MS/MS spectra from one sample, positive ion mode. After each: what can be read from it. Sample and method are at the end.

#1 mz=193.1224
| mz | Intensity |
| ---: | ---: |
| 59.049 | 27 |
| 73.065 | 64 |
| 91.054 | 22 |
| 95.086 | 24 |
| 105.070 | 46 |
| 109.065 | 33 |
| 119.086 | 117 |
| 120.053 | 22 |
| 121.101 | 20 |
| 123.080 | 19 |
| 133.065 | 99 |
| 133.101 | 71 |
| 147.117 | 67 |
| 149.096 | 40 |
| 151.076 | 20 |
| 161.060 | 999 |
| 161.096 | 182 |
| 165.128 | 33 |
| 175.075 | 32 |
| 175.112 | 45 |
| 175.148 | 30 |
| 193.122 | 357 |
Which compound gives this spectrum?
Ion formula C12H17O2+; adduct and structure open. Another ion of the same compound would help confirm this. Some main peaks are unassigned, so the spectrum may be mixed. Retention time: 16.6 min.

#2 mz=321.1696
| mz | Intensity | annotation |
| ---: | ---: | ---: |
| 133.101 | 100 | C10H13+ |
| 159.117 | 101 | C12H15+ |
| 171.117 | 98 | C13H15+ |
| 173.096 | 123 | C12H13O+ |
| 187.112 | 134 | C13H15O+ |
| 201.091 | 129 | C13H13O2+ |
| 201.127 | 114 | C14H17O+ |
| 215.107 | 127 | C14H15O2+ |
| 217.122 | 119 | C14H17O2+ |
| 229.122 | 162 | C15H17O2+ (C3H8O3 lost) |
| 243.102 | 145 | C15H15O3+ (C3H10O2 lost) |
| 243.138 | 181 | C16H19O2+ (C2H6O3 lost) |
| 247.134 | 110 | C15H19O3+ (C3H6O2 lost) |
| 257.154 | 139 | C17H21O2+ (CH2O2 + H2O lost) |
| 261.112 | 189 | C15H17O4+ (C3H8O lost) |
| 261.149 | 209 | C16H21O3+ (C2H4O2 lost) |
| 275.165 | 171 | C17H23O3+ (CH2O2 lost) |
| 285.149 | 110 | C18H21O3+ (2 H2O lost) |
| 289.107 | 158 |  |
| 289.144 | 170 | C17H21O4+ (CH4O lost) |
| 303.159 | 366 | C18H23O4+ (H2O lost) |
| 321.168 | 999 | C18H25O5+ precursor |
Which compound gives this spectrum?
Best ion formula, uncertain: C18H25O5+. A better scan would help confirm this. Retention time: 16.6 min.

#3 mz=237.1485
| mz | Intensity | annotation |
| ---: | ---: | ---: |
| 95.086 | 287 | C7H11+ |
| 119.086 | 220 | C9H11+ |
| 121.101 | 188 | C9H13+ |
| 123.080 | 337 | C8H11O+ |
| 135.081 | 239 | C9H11O+ |
| 139.075 | 433 | C8H11O2+ (C6H10O lost) |
| 145.101 | 256 | C11H13+ (C3H8O3 lost) |
| 149.096 | 225 | C10H13O+ (C4H8O2 lost) |
| 159.081 | 210 | C11H11O+ (C3H10O2 lost) |
| 159.117 | 387 | C12H15+ (C2H6O3 lost) |
| 163.075 | 333 | C10H11O2+ (C4H10O lost) |
| 163.112 | 388 | C11H15O+ (C3H6O2 lost) |
| 173.133 | 227 | C13H17+ (CH2O2 + H2O lost) |
| 177.091 | 480 | C11H13O2+ (C3H8O lost) |
| 177.127 | 429 | C12H17O+ (C2H4O2 lost) |
| 191.107 | 218 | C12H15O2+ (C2H6O lost) |
| 191.143 | 241 | C13H19O+ (CH2O2 lost) |
| 195.081 | 833 |  |
| 205.086 | 330 |  |
| 205.122 | 247 | C13H17O2+ (CH4O lost) |
| 219.138 | 482 | C14H19O2+ (H2O lost) |
| 237.149 | 999 | C14H21O3+ precursor |
What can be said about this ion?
Ion formula C14H21O3+; adduct and structure open. Retention time: 16.6 min.

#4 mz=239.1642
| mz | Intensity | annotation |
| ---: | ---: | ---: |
| 95.086 | 165 | C7H11+ |
| 105.034 | 233 | C7H5O+ |
| 105.070 | 127 | C8H9+ |
| 119.086 | 226 | C9H11+ |
| 121.101 | 159 | C9H13+ |
| 123.081 | 219 | C8H11O+ |
| 133.101 | 238 | C10H13+ |
| 147.117 | 120 | C11H15+ (C3H8O3 lost) |
| 161.096 | 179 | C11H13O+ (C3H10O2 lost) |
| 161.133 | 129 | C12H17+ (C2H6O3 lost) |
| 163.075 | 339 |  |
| 165.091 | 150 | C10H13O2+ (C4H10O lost) |
| 175.148 | 234 | C13H19+ (CH2O2 + H2O lost) |
| 179.107 | 303 | C11H15O2+ (C3H8O lost) |
| 193.122 | 180 | C12H17O2+ (C2H6O lost) |
| 193.159 | 262 | C13H21O+ (CH2O2 lost) |
| 203.143 | 231 | C14H19O+ (2 H2O lost) |
| 207.102 | 208 |  |
| 221.081 | 350 |  |
| 221.118 | 177 |  |
| 221.154 | 999 | C14H21O2+ (H2O lost) |
| 239.164 | 630 | C14H23O3+ precursor |
Which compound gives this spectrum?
Likely formula C14H22O3 ([M+H]+, ion C14H23O3+). Retention time: 16.7 min.

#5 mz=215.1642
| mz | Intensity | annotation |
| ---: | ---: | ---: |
| 69.070 | 65 | C5H9+ |
| 81.070 | 109 | C6H9+ |
| 91.054 | 74 | C7H7+ |
| 95.086 | 231 | C7H11+ |
| 107.086 | 116 | C8H11+ |
| 109.101 | 534 | C8H13+ |
| 119.086 | 195 | C9H11+ (C3H12O3 lost) |
| 123.080 | 151 |  |
| 123.117 | 87 | C9H15+ (C3H8O3 lost) |
| 127.112 | 305 | C8H15O+ (C4H8O2 lost) |
| 133.101 | 598 | C10H13+ (C2H10O3 lost) |
| 137.096 | 244 | C9H13O+ (C3H10O2 lost) |
| 151.112 | 568 | C10H15O+ (C2H8O2 lost) |
| 151.148 | 533 | C11H19+ (CH2O2 + H2O lost) |
| 155.107 | 114 | C9H15O2+ (C3H8O lost) |
| 161.096 | 172 |  |
| 165.091 | 119 |  |
| 169.122 | 133 | C10H17O2+ (C2H6O lost) |
| 179.107 | 329 |  |
| 183.044 | 999 |  |
| 187.112 | 81 |  |
| 197.117 | 550 |  |
Which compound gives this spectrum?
Likely formula C12H22O3 ([M+H]+, ion C12H23O3+). Retention time: 16.7 min.

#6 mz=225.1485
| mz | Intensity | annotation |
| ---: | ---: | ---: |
| 95.086 | 116 | C7H11+ |
| 105.070 | 99 | C8H9+ |
| 109.101 | 93 | C8H13+ |
| 119.086 | 114 | C9H11+ |
| 121.101 | 70 | C9H13+ |
| 123.080 | 135 | C8H11O+ |
| 133.101 | 77 | C10H13+ (C3H8O3 lost) |
| 137.060 | 96 | C8H9O2+ (C5H12O lost) |
| 137.096 | 80 | C9H13O+ (C4H8O2 lost) |
| 147.081 | 437 | C10H11O+ (C3H10O2 lost) |
| 147.117 | 139 | C11H15+ (C2H6O3 lost) |
| 149.096 | 72 | C10H13O+ (C3H8O2 lost) |
| 151.075 | 97 | C9H11O2+ (C4H10O lost) |
| 161.132 | 118 | C12H17+ (CH2O2 + H2O lost) |
| 165.091 | 999 | C10H13O2+ (C3H8O lost) |
| 165.127 | 143 | C11H17O+ (C2H4O2 lost) |
| 180.175 | 441 |  |
| 193.086 | 200 |  |
| 193.122 | 176 | C12H17O2+ (CH4O lost) |
| 207.138 | 171 | C13H19O2+ (H2O lost) |
| 211.097 | 89 |  |
| 225.149 | 287 | C13H21O3+ precursor |
Best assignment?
Likely formula C13H20O3 ([M+H]+, ion C13H21O3+). Retention time: 16.7 min.

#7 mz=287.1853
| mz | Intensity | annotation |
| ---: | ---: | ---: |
| 81.070 | 237 | C6H9+ |
| 95.086 | 247 | C7H11+ |
| 107.086 | 232 | C8H11+ |
| 111.117 | 500 | C8H15+ |
| 125.060 | 266 | C7H9O2+ |
| 135.081 | 242 | C9H11O+ |
| 139.075 | 205 | C8H11O2+ |
| 163.075 | 219 |  |
| 173.133 | 999 | C13H17+ |
| 177.091 | 219 |  |
| 191.143 | 884 | C13H19O+ (C2H8O4 lost) |
| 195.102 | 334 |  |
| 209.154 | 307 | C13H21O2+ (C2H6O3 lost) |
| 219.138 | 269 | C14H19O2+ (CH8O3 lost) |
| 223.169 | 710 | C14H23O2+ (CH2O2 + H2O lost) |
| 227.107 | 348 |  |
| 227.143 | 227 |  |
| 237.149 | 292 | C14H21O3+ (CH6O2 lost) |
| 241.122 | 223 |  |
| 241.159 | 231 |  |
| 269.117 | 342 |  |
| 269.153 | 246 |  |
Annotation?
Likely formula C15H26O5 ([M+H]+, ion C15H27O5+). Retention time: 16.7 min.

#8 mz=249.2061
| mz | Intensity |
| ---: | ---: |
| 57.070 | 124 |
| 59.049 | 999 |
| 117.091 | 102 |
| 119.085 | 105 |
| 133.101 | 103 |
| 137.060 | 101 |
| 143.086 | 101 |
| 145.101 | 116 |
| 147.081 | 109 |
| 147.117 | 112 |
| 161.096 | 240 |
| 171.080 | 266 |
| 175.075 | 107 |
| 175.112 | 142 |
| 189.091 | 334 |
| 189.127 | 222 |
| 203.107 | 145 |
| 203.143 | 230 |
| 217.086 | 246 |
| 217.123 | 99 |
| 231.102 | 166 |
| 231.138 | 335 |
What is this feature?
Likely formula C13H28O4 ([M+H]+, ion C13H29O4+). Retention time: 16.8 min.

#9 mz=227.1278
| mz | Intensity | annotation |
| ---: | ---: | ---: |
| 93.070 | 115 | C7H9+ |
| 95.086 | 126 | C7H11+ |
| 107.086 | 197 | C8H11+ |
| 121.101 | 208 | C9H13+ |
| 123.117 | 201 | C9H15+ |
| 125.096 | 174 | C8H13O+ |
| 131.086 | 128 | C10H11+ (C2H8O4 lost) |
| 133.101 | 440 | C10H13+ (C2H6O4 lost) |
| 135.117 | 125 | C10H15+ (C2H4O4 lost) |
| 149.096 | 199 | C10H13O+ (C2H6O3 lost) |
| 149.133 | 207 | C11H17+ (CH2O4 lost) |
| 153.091 | 122 | C9H13O2+ (C3H6O2 lost) |
| 163.112 | 137 | C11H15O+ (CH2O2 + H2O lost) |
| 163.148 | 270 |  |
| 167.070 | 107 | C9H11O3+ (C3H8O lost) |
| 167.107 | 300 | C10H15O2+ (C2H4O2 lost) |
| 173.133 | 464 |  |
| 191.107 | 130 | C12H15O2+ (2 H2O lost) |
| 191.143 | 290 |  |
| 195.102 | 275 | C11H15O3+ (CH4O lost) |
| 209.154 | 999 |  |
| 227.128 | 180 | C12H19O4+ precursor |
What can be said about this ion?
Likely formula C12H18O4 ([M+H]+, ion C12H19O4+). Retention time: 16.8 min.

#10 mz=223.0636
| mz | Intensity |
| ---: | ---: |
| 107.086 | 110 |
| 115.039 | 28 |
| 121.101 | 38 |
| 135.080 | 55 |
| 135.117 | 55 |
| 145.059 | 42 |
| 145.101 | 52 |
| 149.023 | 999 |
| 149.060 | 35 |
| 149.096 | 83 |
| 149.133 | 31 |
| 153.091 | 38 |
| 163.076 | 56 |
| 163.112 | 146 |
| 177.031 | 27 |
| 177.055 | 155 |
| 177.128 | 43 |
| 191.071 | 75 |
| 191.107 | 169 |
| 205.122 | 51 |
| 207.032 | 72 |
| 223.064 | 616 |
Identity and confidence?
Low-mass fragments fit 135.080 C9H11O+, 107.086 C8H11+. No formula scored well. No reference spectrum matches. Retention time: 16.9 min.

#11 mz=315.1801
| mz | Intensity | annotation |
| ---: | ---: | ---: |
| 111.044 | 539 | C6H7O2+ |
| 123.080 | 250 | C8H11O+ |
| 135.080 | 121 | C9H11O+ |
| 153.091 | 92 | C9H13O2+ |
| 159.117 | 109 | C12H15+ |
| 169.102 | 105 | C13H13+ |
| 173.096 | 105 | C12H13O+ |
| 187.112 | 246 | C13H15O+ |
| 191.107 | 108 |  |
| 195.138 | 91 | C12H19O2+ |
| 199.112 | 85 | C14H15O+ |
| 205.122 | 402 | C13H17O2+ |
| 215.107 | 243 | C14H15O2+ |
| 223.133 | 379 | C13H19O3+ (C3H8O3 lost) |
| 233.117 | 568 | C14H17O3+ (C2H10O3 lost) |
| 237.149 | 83 | C14H21O3+ (C2H6O3 lost) |
| 251.128 | 999 | C14H19O4+ (C2H8O2 lost) |
| 255.102 | 86 |  |
| 255.138 | 138 |  |
| 265.144 | 211 | C15H21O4+ (CH6O2 lost) |
| 269.154 | 132 |  |
| 297.149 | 156 |  |
What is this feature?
Likely formula C16H26O6 ([M+H]+, ion C16H27O6+). Retention time: 16.9 min.

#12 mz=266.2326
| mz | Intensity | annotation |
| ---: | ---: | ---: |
| 57.034 | 13 |  |
| 57.070 | 83 | C4H9+ |
| 59.049 | 999 | C3H7O+ |
| 97.102 | 14 |  |
| 101.096 | 18 |  |
| 115.112 | 379 | C7H15O+ |
| 117.091 | 95 | C6H13O2+ |
| 129.074 | 25 |  |
| 129.079 | 12 |  |
| 164.071 | 14 |  |
| 164.079 | 14 |  |
| 173.154 | 362 | C10H21O2+ (C3H11NO2 lost) |
| 188.115 | 17 |  |
| 191.107 | 14 |  |
| 192.110 | 24 |  |
| 206.126 | 18 |  |
| 218.002 | 21 |  |
| 220.142 | 16 |  |
| 234.113 | 35 |  |
| 248.174 | 16 |  |
| 249.149 | 34 |  |
| 249.206 | 272 | C13H29O4+ (NH3 lost) |
Identity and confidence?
Tentatively Tri(propylene glycol) butyl ether, CCCCOCC(C)OCC(C)OCC(C)O or a related isomer (C13H28O4, [M+NH4]+). Retention time: 16.9 min.
Candidates for C13H28O4 [M+NH4]+, with the chance of each: 0.37 Tri(propylene glycol) butyl ether, CCCCOCC(C)OCC(C)OCC(C)O | 0.14 3-[3-(3-butoxypropoxy)propoxy]propan-1-ol, CCCCOCCCOCCCOCCCO | 0.49 none of these

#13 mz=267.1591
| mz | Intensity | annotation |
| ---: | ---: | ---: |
| 59.049 | 999 | C3H7O+ |
| 119.086 | 328 | C9H11+ |
| 123.081 | 276 | C8H11O+ |
| 133.101 | 438 | C10H13+ |
| 147.117 | 267 | C11H15+ |
| 174.157 | 307 |  |
| 175.076 | 283 |  |
| 175.112 | 351 | C12H15O+ (C3H8O3 lost) |
| 179.106 | 278 | C11H15O2+ (C4H8O2 lost) |
| 189.127 | 506 | C13H17O+ (C2H6O3 lost) |
| 193.122 | 341 | C12H17O2+ (C3H6O2 lost) |
| 207.102 | 490 | C12H15O3+ (C3H8O lost) |
| 207.138 | 515 | C13H19O2+ (C2H4O2 lost) |
| 217.122 | 361 | C14H17O2+ (CH6O2 lost) |
| 221.154 | 490 | C14H21O2+ (CH2O2 lost) |
| 231.138 | 290 | C15H19O2+ (2 H2O lost) |
| 235.097 | 270 |  |
| 235.133 | 755 | C14H19O3+ (CH4O lost) |
| 249.149 | 925 | C15H21O3+ (H2O lost) |
| 249.185 | 322 |  |
| 250.209 | 290 |  |
| 267.159 | 844 | C15H23O4+ precursor |
What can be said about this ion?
Ion formula C15H23O4+; adduct and structure open. A better scan would help confirm this. Retention time: 16.9 min.

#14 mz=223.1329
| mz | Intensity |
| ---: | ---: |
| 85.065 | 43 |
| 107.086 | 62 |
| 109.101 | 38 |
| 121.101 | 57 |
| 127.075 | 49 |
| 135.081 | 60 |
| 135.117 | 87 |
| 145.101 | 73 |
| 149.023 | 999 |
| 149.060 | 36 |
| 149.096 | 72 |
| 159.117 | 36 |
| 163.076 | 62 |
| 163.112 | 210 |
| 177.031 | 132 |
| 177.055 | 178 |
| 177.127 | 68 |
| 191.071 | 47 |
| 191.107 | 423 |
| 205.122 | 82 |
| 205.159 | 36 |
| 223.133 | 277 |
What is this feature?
Likely formula C13H18O3 ([M+H]+, ion C13H19O3+). Some main peaks are unassigned, so the spectrum may be mixed. Retention time: 16.9 min.

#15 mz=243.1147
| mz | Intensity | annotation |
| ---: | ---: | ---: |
| 95.086 | 134 | C7H11+ |
| 107.086 | 164 | C8H11+ |
| 109.101 | 855 | C8H13+ |
| 119.086 | 160 | C9H11+ |
| 133.101 | 209 | C10H13+ |
| 143.026 | 785 | C7H8ClO+ |
| 147.081 | 146 | C10H11O+ (C3H9ClO lost) |
| 147.117 | 590 | C11H15+ (C2H5ClO2 lost) |
| 151.075 | 146 | C9H11O2+ (C4H9Cl lost) |
| 151.112 | 166 | C10H15O+ (C3H5ClO lost) |
| 165.128 | 475 | C11H17O+ (C2H3ClO lost) |
| 169.041 | 334 | C9H10ClO+ (C4H10O lost) |
| 171.117 | 361 | C13H15+ (H5ClO2 lost) |
| 175.112 | 269 | C12H15O+ (CH5ClO lost) |
| 183.138 | 146 | C11H19O2+ (C2HCl lost) |
| 189.128 | 411 | C13H17O+ (H3ClO lost) |
| 193.122 | 999 | C12H17O2+ (CH3Cl lost) |
| 207.093 | 294 | C13H16Cl+ (2 H2O lost) |
| 211.133 | 416 |  |
| 225.104 | 353 | C13H18ClO+ (H2O lost) |
| 225.149 | 299 |  |
| 229.144 | 247 |  |
Which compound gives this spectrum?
Likely formula C13H19ClO2 ([M+H]+, ion C13H20ClO2+). Retention time: 16.9 min.

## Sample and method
Listed for the study as a whole: Synechococcus, environmental samples
Acquired on: Q Exactive HF
Study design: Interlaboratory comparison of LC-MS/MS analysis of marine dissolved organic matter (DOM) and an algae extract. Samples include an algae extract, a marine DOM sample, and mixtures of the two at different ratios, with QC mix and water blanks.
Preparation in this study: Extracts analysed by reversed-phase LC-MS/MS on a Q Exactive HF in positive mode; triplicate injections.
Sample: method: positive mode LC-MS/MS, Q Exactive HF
Title: DOM Interlab-LCMS 2021 - Lab24
Keywords: InterLab Study, DOM
MassIVE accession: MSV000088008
